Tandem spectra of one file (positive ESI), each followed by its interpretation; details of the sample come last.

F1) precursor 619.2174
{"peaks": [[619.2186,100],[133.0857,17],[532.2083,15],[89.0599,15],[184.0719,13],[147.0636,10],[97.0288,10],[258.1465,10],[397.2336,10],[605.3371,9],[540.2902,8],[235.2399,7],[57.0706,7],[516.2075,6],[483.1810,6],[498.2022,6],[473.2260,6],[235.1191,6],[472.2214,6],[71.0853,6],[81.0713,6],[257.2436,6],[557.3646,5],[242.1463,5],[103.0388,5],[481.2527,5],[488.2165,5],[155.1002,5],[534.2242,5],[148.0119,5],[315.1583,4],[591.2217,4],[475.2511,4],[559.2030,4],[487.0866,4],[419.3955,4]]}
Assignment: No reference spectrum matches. Formula: undetermined. Precursor loses CO to 591.2217. Low-mass fragments fit 103.0388 C4H7O3+, 97.0288 C5H5O2+, 89.0599 C4H9O2+, 71.0853 C5H11+, 57.0706 C4H9+. RT 395 s.

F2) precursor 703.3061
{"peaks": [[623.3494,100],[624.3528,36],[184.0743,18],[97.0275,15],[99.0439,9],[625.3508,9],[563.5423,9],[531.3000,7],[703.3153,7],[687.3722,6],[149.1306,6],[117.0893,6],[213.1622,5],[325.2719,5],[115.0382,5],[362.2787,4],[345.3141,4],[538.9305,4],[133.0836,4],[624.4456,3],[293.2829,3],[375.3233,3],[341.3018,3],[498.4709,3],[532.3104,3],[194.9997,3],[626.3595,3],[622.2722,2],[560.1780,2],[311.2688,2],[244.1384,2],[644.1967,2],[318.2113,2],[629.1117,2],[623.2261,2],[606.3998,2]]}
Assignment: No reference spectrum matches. Formula: undetermined. Precursor loses SO3 to 623.3494. Low-mass fragments fit 115.0382 C5H7O3+. RT 396 s.

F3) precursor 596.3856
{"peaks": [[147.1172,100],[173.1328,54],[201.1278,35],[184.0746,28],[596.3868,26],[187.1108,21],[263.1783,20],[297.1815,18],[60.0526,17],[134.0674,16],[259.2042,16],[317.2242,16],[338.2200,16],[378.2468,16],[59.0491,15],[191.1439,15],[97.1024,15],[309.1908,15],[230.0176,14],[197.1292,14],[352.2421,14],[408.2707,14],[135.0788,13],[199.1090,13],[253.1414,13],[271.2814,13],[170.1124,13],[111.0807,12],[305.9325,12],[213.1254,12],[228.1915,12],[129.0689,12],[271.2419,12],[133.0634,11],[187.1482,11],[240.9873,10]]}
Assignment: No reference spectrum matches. Formula: undetermined. Low-mass fragments fit 173.1328 C13H17+, 147.1172 C11H15+, 129.0689 C10H9+, 111.0807 C7H11O+, 59.0491 C3H7O+. RT 395 s.

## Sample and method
Organism: Tunicata
Instrument: 6545 Q-TOF LC/MS
Preparation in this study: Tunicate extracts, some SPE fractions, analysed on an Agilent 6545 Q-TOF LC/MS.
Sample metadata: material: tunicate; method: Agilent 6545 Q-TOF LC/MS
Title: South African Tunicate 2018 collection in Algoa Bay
